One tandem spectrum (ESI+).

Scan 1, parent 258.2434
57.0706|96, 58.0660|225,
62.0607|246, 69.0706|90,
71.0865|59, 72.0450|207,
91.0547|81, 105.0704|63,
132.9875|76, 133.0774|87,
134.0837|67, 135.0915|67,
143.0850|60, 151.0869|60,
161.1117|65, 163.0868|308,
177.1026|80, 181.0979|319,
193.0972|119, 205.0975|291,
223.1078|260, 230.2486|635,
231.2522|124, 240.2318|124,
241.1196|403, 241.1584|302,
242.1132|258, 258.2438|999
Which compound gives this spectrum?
Main product ions: 230.2486 C14H32NO+, 72.0450 C3H6NO+, 62.0607 C2H8NO+, 58.0660 C3H8N+. Ion formula probably C15H32NO2+. RT 22.9 min.

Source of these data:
Sample origin: Cyrtopodium glutiniferum
MS platform: Q Exactive Plus
Preparation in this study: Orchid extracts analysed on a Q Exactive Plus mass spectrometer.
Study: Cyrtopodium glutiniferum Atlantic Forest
